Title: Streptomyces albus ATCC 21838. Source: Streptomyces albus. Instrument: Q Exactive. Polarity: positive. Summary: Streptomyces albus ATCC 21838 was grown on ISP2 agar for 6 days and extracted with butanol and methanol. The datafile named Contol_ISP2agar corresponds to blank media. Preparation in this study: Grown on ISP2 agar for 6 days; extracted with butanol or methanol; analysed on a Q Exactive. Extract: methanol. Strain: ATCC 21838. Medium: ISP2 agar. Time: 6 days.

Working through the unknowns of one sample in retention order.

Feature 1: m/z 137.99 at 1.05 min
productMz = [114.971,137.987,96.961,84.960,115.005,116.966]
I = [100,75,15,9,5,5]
Reads as inorganic or metal-containing ion. Estimated probability 0.80.

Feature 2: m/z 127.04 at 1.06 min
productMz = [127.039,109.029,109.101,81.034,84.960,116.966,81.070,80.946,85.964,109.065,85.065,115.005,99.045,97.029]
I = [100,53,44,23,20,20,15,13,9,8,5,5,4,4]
Fragments with one fitting formula: 109.029 C6H5O2+, 99.045 C5H7O2+, 97.029 C5H5O2+, 81.034 C5H5O+. Formula: undetermined. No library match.

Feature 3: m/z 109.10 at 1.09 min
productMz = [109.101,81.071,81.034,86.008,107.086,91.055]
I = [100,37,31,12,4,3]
Fragments with one fitting formula: 107.086 C8H11+, 81.071 C6H9+. Formula: undetermined. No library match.

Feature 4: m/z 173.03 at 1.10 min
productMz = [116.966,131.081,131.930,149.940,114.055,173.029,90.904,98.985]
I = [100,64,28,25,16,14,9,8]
Reads as inorganic or metal-containing ion. Estimated probability 0.65.

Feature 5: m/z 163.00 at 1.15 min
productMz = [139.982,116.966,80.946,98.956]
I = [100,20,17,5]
Reads as inorganic or metal-containing ion. Estimated probability 0.80.

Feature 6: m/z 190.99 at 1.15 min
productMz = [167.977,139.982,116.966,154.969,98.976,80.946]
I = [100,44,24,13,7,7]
Reads as inorganic or metal-containing ion. Estimated probability 0.80.

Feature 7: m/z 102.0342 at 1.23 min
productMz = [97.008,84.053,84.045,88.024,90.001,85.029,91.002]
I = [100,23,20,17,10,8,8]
Formula: undetermined. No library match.

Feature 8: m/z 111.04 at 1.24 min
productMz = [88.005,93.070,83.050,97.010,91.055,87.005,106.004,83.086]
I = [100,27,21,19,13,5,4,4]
Formula: undetermined. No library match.

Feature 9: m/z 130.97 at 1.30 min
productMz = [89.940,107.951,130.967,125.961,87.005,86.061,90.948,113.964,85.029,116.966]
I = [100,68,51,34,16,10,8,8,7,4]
Reads as inorganic or metal-containing ion. Estimated probability 0.80.

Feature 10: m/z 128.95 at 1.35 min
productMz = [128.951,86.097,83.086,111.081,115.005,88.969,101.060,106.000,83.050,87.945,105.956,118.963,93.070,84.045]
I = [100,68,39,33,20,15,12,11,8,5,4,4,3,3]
Formula: undetermined. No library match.

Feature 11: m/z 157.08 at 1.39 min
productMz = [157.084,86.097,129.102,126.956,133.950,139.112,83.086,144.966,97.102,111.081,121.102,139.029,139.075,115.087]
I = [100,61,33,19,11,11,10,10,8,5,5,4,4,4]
Fragments with one fitting formula: 121.102 C9H13+, 97.102 C7H13+, 83.086 C6H11+. Formula: undetermined. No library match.

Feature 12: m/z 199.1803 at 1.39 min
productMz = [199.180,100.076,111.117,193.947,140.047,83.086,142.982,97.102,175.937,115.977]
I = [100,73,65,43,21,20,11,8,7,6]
Fragments with one fitting formula: 111.117 C8H15+, 100.076 C5H10NO+, 97.102 C7H13+, 83.086 C6H11+. Formula: undetermined. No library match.

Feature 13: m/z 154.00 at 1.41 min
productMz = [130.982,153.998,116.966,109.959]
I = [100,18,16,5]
Reads as inorganic or metal-containing ion. Estimated probability 0.80.

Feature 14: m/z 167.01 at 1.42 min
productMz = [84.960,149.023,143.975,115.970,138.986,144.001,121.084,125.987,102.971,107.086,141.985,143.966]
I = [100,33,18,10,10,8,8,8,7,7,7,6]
Reads as inorganic or metal-containing ion. Estimated probability 0.80.

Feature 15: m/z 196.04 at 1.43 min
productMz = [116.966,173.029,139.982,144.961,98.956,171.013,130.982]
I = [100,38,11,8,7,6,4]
Reads as inorganic or metal-containing ion. Estimated probability 0.80.

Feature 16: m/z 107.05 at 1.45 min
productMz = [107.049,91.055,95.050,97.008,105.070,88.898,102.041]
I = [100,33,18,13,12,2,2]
Fragments with one fitting formula: 91.055 C7H7+. Formula: undetermined. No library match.

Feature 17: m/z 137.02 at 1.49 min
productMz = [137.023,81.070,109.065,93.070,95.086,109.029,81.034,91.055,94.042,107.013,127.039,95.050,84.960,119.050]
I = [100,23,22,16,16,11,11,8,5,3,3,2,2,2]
Fragments with one fitting formula: 81.034 C5H5O+. Formula: undetermined. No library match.

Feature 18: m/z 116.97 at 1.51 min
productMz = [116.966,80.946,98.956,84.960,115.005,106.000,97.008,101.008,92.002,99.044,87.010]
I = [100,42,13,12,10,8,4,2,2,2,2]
Reads as inorganic or metal-containing ion. Estimated probability 0.80.

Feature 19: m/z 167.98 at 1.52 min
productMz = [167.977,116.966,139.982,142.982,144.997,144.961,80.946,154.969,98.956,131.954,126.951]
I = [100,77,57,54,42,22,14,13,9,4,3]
Reads as inorganic or metal-containing ion. Estimated probability 0.80.

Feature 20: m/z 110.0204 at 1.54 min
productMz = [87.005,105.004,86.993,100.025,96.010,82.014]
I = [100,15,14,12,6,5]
Probably not a sample metabolite as such: magnesium adduct ion, MgC2H4N3O+. Estimated probability 0.92.

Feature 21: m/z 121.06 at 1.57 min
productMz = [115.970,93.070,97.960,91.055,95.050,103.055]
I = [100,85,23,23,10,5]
Formula: undetermined. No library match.

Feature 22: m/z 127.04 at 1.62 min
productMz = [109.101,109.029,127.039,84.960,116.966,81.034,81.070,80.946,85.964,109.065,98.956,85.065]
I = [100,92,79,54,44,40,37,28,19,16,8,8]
Fragments with one fitting formula: 109.029 C6H5O2+, 81.034 C5H5O+. Formula: undetermined. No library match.

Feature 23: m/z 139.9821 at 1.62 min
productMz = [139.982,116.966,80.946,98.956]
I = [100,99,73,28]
Reads as inorganic or metal-containing ion. Estimated probability 0.80.

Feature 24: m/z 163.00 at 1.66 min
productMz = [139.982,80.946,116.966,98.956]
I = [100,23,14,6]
Reads as inorganic or metal-containing ion. Estimated probability 0.80.

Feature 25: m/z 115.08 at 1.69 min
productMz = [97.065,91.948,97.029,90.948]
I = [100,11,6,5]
Formula: undetermined. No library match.

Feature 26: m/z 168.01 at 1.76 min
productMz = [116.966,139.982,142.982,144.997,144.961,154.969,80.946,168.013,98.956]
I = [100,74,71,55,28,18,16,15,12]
Reads as inorganic or metal-containing ion. Estimated probability 0.80.

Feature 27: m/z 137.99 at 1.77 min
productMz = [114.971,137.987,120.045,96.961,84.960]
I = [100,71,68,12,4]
Reads as inorganic or metal-containing ion. This scan alone may not settle the call. Estimated probability 0.78.

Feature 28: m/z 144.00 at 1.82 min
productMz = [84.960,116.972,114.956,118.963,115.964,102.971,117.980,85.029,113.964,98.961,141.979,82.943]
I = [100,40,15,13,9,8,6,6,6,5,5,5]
Reads as inorganic or metal-containing ion. Estimated probability 0.80.

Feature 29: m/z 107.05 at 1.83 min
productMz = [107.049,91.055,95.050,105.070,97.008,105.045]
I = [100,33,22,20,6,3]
Fragments with one fitting formula: 91.055 C7H7+. Formula: undetermined. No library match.
